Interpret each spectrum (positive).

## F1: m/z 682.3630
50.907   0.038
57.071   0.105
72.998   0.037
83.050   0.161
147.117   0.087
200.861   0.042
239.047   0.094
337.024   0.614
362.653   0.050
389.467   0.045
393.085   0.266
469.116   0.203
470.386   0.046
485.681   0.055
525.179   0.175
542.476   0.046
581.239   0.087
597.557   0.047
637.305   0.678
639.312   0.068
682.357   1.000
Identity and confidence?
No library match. No formula scored well. Precursor loses C2H7N to 637.305. Small ions: 147.117 C11H15+. Collision energy 27.5.

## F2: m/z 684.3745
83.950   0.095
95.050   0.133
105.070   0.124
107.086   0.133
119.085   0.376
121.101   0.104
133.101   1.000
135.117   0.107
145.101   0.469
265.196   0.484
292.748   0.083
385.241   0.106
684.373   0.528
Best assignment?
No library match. No formula scored well. Small ions: 145.101 C11H13+, 135.117 C10H15+, 133.101 C10H13+, 121.101 C9H13+, 119.085 C9H11+, 105.070 C8H9+. Collision energy 27.5.

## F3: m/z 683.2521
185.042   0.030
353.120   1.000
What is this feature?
Tentative composition C30H44NaO16+. (p = 0.70). Collision energy 27.5.
Peak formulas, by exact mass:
  m/z 353.120 C15H22NaO8+

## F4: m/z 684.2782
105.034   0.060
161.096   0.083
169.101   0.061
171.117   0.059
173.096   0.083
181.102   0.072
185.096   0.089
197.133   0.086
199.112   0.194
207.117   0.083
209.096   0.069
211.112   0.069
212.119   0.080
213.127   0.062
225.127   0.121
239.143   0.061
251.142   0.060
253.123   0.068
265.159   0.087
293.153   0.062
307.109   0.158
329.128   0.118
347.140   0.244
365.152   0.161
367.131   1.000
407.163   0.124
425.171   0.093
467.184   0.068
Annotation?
Tentative composition C33H47ClNO12+. (p = 0.58). Collision energy 27.5.
Peak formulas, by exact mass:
  m/z 105.034 C7H5O+
  m/z 161.096 C11H13O+
  m/z 169.101 C13H13+
  m/z 171.117 C13H15+
  m/z 173.096 C12H13O+
  m/z 185.096 C13H13O+
  m/z 197.133 C15H17+
  m/z 199.112 C14H15O+
  m/z 207.117 C16H15+
  m/z 209.096 C15H13O+
  m/z 211.112 C15H15O+
  m/z 212.119 C12H19ClN+
  m/z 213.127 C15H17O+
  m/z 225.127 C16H17O+
  m/z 239.143 C17H19O+
  m/z 251.142 C18H19O+
  m/z 253.123 C17H17O2+
  m/z 265.159 C19H21O+
  m/z 307.109 C17H20ClO3+
  m/z 365.152 C20H26ClO4+
  m/z 367.131 C19H24ClO5+
  m/z 407.163 C22H28ClO5+
  m/z 467.184 C24H32ClO7+
Structure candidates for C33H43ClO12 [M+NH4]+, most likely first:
  CC(=O)OC1CC(OC(C)=O)C2(C)C(OC(=O)c3ccccc3)C(O)C3=C(C)C(O)CC3(C(C)(C)O)C(OC(C)=O)C2C1(O)CCl, p=0.19
  not listed, p=0.81

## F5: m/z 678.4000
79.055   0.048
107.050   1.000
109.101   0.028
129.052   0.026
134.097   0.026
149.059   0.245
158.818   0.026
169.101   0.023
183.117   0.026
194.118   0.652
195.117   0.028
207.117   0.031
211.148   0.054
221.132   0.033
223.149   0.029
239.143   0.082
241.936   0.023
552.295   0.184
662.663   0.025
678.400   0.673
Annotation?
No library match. Candidate ion formulas, none certain: C40H56NO8+ (score 0.63, explains 82%). Top candidate: [M+H]+ of C40H55NO8. Under C40H56NO8+: main product ions: 552.295 C32H42NO7+, 239.143 C17H19O+, 211.148 C16H19+, 194.118 C11H16NO2+, 149.059 C9H9O2+, 107.050 C7H7O+, 79.055 C6H7+. Collision energy 27.5.

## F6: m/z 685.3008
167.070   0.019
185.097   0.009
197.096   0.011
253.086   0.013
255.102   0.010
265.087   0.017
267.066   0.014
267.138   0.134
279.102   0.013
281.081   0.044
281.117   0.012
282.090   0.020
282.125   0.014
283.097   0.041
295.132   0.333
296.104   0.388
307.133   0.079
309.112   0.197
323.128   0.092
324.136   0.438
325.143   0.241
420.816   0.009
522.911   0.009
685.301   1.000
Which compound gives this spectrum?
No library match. Candidate ion formulas, none certain: C40H45O10+ (score 0.73, explains 98%). Top candidate: [M+H]+ of C40H44O10. Under C40H45O10+: peaks explained: 325.143 C20H21O4+, 323.128 C20H19O4+, 309.112 C19H17O4+, 307.133 C20H19O3+, 295.132 C19H19O3+, 283.097 C17H15O4+, 281.081 C17H13O4+, 267.138 C18H19O2+, 167.070 C9H11O3+. Collision energy 27.5.

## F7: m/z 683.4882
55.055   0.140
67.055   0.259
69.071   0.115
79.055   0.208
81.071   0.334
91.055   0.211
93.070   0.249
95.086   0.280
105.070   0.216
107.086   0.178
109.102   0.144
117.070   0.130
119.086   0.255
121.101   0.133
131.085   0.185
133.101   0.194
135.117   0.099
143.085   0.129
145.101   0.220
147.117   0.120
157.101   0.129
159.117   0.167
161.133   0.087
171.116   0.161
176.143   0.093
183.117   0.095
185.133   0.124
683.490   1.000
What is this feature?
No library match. No formula scored well. Small ions: 161.133 C12H17+, 159.117 C12H15+, 157.101 C12H13+, 147.117 C11H15+, 145.101 C11H13+, 143.085 C11H11+, 135.117 C10H15+, 133.101 C10H13+, 131.085 C10H11+, 121.101 C9H13+, 119.086 C9H11+, 117.070 C9H9+, 109.102 C8H13+, 105.070 C8H9+, 95.086 C7H11+, 93.070 C7H9+. Collision energy 27.5.

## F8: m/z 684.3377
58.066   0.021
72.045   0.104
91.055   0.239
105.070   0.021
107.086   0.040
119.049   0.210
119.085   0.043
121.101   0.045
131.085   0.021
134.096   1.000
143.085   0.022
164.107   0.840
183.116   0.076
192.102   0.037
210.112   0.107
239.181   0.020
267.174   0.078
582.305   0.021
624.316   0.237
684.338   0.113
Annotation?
Likely formula C37H49NO11 ([M+H]+, ion C37H50NO11+). (p = 0.81). Collision energy 27.5.
Peak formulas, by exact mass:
  m/z 72.045 C3H6NO+
  m/z 91.055 C7H7+
  m/z 107.086 C8H11+
  m/z 119.049 C8H7O+
  m/z 119.085 C9H11+
  m/z 121.101 C9H13+
  m/z 134.096 C9H12N+
  m/z 164.107 C10H14NO+
  m/z 183.116 C14H15+
  m/z 210.112 C11H16NO3+
  m/z 267.174 C19H23O+
  m/z 624.316 C35H46NO9+ loss of C2H4O2
  m/z 684.338 precursor

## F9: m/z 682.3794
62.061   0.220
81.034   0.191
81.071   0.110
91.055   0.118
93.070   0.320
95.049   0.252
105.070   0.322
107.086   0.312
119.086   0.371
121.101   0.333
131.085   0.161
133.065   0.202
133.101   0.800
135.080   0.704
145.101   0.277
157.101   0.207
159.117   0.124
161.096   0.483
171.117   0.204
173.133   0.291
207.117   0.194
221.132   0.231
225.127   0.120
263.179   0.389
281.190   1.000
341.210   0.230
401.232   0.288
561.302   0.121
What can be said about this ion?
Tentative composition C35H56NO12+. (p = 0.81). Collision energy 27.5.
Peak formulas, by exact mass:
  m/z 62.061 C2H8NO+
  m/z 81.034 C5H5O+
  m/z 81.071 C6H9+
  m/z 91.055 C7H7+
  m/z 93.070 C7H9+
  m/z 95.049 C6H7O+
  m/z 105.070 C8H9+
  m/z 107.086 C8H11+
  m/z 119.086 C9H11+
  m/z 121.101 C9H13+
  m/z 131.085 C10H11+
  m/z 133.065 C9H9O+
  m/z 133.101 C10H13+
  m/z 135.080 C9H11O+
  m/z 145.101 C11H13+
  m/z 157.101 C12H13+
  m/z 159.117 C12H15+
  m/z 161.096 C11H13O+
  m/z 171.117 C13H15+
  m/z 173.133 C13H17+
  m/z 207.117 C16H15+
  m/z 221.132 C17H17+
  m/z 225.127 C16H17O+
  m/z 263.179 C20H23+
  m/z 281.190 C20H25O+
  m/z 401.232 C24H33O5+

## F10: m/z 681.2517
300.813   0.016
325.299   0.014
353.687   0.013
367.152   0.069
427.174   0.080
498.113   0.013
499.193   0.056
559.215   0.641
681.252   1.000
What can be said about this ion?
Tentative composition C34H42NaO13+. (p = 0.73). Collision energy 27.5.
Peak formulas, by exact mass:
  m/z 367.152 C20H24NaO5+
  m/z 427.174 C22H28NaO7+
  m/z 499.193 C25H32NaO9+
  m/z 559.215 C27H36NaO11+
  m/z 681.252 precursor
Structure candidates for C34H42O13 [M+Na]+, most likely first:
  CC(=O)OC12COC1CC(OC1OCC(O)C(O)C1O)C1(C)C(=O)C(=O)C3=C(C)CCC3(C(C)(C)OC(=O)c3ccccc3)C(O)C21, p=0.42
  not listed, p=0.58

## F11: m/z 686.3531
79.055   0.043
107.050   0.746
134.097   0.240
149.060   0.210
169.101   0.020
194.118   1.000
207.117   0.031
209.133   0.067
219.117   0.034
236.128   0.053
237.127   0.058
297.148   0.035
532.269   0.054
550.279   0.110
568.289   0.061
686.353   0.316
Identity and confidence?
Tentative composition C37H52NO11+. (p = 0.58). Collision energy 27.5.
Peak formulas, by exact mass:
  m/z 79.055 C6H7+
  m/z 107.050 C7H7O+
  m/z 134.097 C9H12N+
  m/z 149.060 C9H9O2+
  m/z 194.118 C11H16NO2+
  m/z 209.133 C16H17+
  m/z 236.128 C13H18NO3+
  m/z 237.127 C17H17O+
  m/z 550.279 C29H42O10+•
  m/z 568.289 C32H42NO8+
  m/z 686.353 precursor

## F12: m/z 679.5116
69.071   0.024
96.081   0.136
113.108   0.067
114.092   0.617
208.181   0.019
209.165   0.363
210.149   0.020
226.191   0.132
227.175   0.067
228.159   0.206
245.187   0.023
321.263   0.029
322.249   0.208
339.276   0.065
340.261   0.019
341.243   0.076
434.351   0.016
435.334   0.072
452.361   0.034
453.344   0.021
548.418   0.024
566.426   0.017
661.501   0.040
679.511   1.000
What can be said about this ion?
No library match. Candidate ion formulas, none certain: C36H67N6O6+ (score 0.42, explains 95%). Small ions: 114.092 C6H12NO+, 113.108 C6H13N2+, 96.081 C6H10N+. Collision energy 27.5.

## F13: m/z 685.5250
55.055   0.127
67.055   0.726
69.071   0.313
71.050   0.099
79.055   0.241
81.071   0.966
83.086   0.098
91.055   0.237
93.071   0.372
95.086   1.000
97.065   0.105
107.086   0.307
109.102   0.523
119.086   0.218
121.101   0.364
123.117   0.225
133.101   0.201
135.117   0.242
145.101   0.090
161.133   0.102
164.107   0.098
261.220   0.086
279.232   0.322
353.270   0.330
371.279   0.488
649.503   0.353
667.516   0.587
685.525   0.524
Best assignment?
Tentative composition C39H73O9+. (p = 0.89). Collision energy 27.5.
Peak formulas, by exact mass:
  m/z 55.055 C4H7+
  m/z 67.055 C5H7+
  m/z 69.071 C5H9+
  m/z 71.050 C4H7O+
  m/z 79.055 C6H7+
  m/z 81.071 C6H9+
  m/z 83.086 C6H11+
  m/z 91.055 C7H7+
  m/z 93.071 C7H9+
  m/z 95.086 C7H11+
  m/z 97.065 C6H9O+
  m/z 107.086 C8H11+
  m/z 109.102 C8H13+
  m/z 119.086 C9H11+
  m/z 121.101 C9H13+
  m/z 123.117 C9H15+
  m/z 133.101 C10H13+
  m/z 135.117 C10H15+
  m/z 145.101 C11H13+
  m/z 161.133 C12H17+
  m/z 279.232 C18H31O2+
  m/z 353.270 C21H37O4+
  m/z 371.279 C21H39O5+
  m/z 649.503 C39H69O7+ loss of 2 H2O
  m/z 667.516 C39H71O8+ loss of H2O
  m/z 685.525 precursor

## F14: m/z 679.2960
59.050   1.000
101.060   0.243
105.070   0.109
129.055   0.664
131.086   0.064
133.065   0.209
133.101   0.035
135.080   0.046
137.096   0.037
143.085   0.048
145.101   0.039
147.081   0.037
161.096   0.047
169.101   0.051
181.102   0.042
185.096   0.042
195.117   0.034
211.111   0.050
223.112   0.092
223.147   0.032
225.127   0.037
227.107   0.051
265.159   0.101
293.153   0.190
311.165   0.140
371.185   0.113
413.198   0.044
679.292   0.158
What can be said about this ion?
Tentative composition C34H47O14+. (p = 0.60). Collision energy 27.5.
Peak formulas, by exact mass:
  m/z 59.050 C3H7O+
  m/z 101.060 C5H9O2+
  m/z 105.070 C8H9+
  m/z 129.055 C6H9O3+
  m/z 131.086 C10H11+
  m/z 133.065 C9H9O+
  m/z 135.080 C9H11O+
  m/z 143.085 C11H11+
  m/z 161.096 C11H13O+
  m/z 169.101 C13H13+
  m/z 181.102 C14H13+
  m/z 185.096 C13H13O+
  m/z 211.111 C15H15O+
  m/z 223.112 C16H15O+
  m/z 227.107 C15H15O2+
  m/z 265.159 C19H21O+
  m/z 311.165 C20H23O3+
  m/z 371.185 C22H27O5+
  m/z 679.292 precursor

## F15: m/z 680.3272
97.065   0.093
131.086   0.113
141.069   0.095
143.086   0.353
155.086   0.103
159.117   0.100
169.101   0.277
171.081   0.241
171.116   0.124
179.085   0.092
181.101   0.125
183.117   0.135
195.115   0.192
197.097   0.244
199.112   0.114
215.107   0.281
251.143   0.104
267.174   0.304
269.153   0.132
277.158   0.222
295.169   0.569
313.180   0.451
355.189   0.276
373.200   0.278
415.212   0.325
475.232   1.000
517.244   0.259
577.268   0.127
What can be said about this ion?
Tentative composition C34H50NO13+. (p = 0.58). Collision energy 27.5.
Peak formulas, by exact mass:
  m/z 97.065 C6H9O+
  m/z 131.086 C10H11+
  m/z 141.069 C11H9+
  m/z 143.086 C11H11+
  m/z 155.086 C12H11+
  m/z 159.117 C12H15+
  m/z 169.101 C13H13+
  m/z 171.081 C12H11O+
  m/z 171.116 C13H15+
  m/z 181.101 C14H13+
  m/z 183.117 C14H15+
  m/z 197.097 C14H13O+
  m/z 199.112 C14H15O+
  m/z 215.107 C14H15O2+
  m/z 251.143 C18H19O+
  m/z 267.174 C19H23O+
  m/z 269.153 C18H21O2+
  m/z 277.158 C20H21O+
  m/z 295.169 C20H23O2+
  m/z 313.180 C20H25O3+
  m/z 373.200 C22H29O5+
  m/z 415.212 C24H31O6+
  m/z 475.232 C26H35O8+
  m/z 517.244 C28H37O9+
  m/z 577.268 C33H39NO8+•

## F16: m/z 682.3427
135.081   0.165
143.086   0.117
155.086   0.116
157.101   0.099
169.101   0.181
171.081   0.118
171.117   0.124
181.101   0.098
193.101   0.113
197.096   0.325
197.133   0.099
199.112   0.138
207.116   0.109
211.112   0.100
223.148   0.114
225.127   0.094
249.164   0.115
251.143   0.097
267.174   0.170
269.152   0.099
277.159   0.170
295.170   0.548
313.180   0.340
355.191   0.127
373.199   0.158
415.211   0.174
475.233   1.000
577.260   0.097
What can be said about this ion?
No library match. No formula scored well. Small ions: 171.117 C13H15+, 169.101 C13H13+, 157.101 C12H13+, 155.086 C12H11+, 143.086 C11H11+, 135.081 C9H11O+. Collision energy 27.5.

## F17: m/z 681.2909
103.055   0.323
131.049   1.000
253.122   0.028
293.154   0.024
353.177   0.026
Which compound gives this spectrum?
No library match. Candidate ion formulas, none certain: C32H50NaO12S+ (score 0.32, explains 100%). Small ions: 103.055 C8H7+. Collision energy 27.5.

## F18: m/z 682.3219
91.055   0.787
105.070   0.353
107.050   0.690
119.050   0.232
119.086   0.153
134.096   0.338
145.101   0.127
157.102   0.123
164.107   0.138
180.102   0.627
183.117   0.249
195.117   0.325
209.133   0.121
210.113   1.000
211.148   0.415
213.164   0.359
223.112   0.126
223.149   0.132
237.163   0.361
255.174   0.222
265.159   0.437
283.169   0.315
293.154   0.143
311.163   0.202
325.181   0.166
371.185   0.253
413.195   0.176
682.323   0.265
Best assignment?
Tentative composition C37H48NO11+. (p = 0.58). Collision energy 27.5.
Peak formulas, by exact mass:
  m/z 91.055 C7H7+
  m/z 105.070 C8H9+
  m/z 107.050 C7H7O+
  m/z 119.050 C8H7O+
  m/z 119.086 C9H11+
  m/z 134.096 C9H12N+
  m/z 145.101 C11H13+
  m/z 157.102 C12H13+
  m/z 164.107 C10H14NO+
  m/z 180.102 C10H14NO2+
  m/z 183.117 C14H15+
  m/z 195.117 C15H15+
  m/z 209.133 C16H17+
  m/z 210.113 C11H16NO3+
  m/z 211.148 C16H19+
  m/z 213.164 C16H21+
  m/z 223.112 C16H15O+
  m/z 223.149 C17H19+
  m/z 237.163 C18H21+
  m/z 255.174 C18H23O+
  m/z 265.159 C19H21O+
  m/z 283.169 C19H23O2+
  m/z 293.154 C20H21O2+
  m/z 325.181 C21H25O3+
  m/z 371.185 C22H27O5+
  m/z 413.195 C24H29O6+
  m/z 682.323 precursor

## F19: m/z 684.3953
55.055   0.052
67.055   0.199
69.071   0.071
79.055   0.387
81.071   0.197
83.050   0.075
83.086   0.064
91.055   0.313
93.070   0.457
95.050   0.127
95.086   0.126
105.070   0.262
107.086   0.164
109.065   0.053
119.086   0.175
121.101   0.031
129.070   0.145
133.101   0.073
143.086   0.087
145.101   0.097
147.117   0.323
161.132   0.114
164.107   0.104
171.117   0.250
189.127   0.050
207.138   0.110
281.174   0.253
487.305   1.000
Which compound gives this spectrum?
Likely formula C35H54O12 ([M+NH4]+, ion C35H58NO12+). (p = 0.76). Collision energy 27.5.
Peak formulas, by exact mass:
  m/z 55.055 C4H7+
  m/z 67.055 C5H7+
  m/z 69.071 C5H9+
  m/z 79.055 C6H7+
  m/z 81.071 C6H9+
  m/z 83.050 C5H7O+
  m/z 83.086 C6H11+
  m/z 91.055 C7H7+
  m/z 93.070 C7H9+
  m/z 95.050 C6H7O+
  m/z 95.086 C7H11+
  m/z 105.070 C8H9+
  m/z 107.086 C8H11+
  m/z 109.065 C7H9O+
  m/z 119.086 C9H11+
  m/z 129.070 C10H9+
  m/z 133.101 C10H13+
  m/z 143.086 C11H11+
  m/z 145.101 C11H13+
  m/z 147.117 C11H15+
  m/z 161.132 C12H17+
  m/z 164.107 C10H14NO+
  m/z 171.117 C13H15+
  m/z 189.127 C13H17O+
  m/z 207.138 C13H19O2+
  m/z 281.174 C16H25O4+
  m/z 487.305 C29H43O6+

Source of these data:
Study organism: Taxus wallichiana var. chinensis
Acquired on: Q Exactive
Title: Reference metabolome of Taxus wallichiana var. chinensis, several tissues, redundant spectra removed
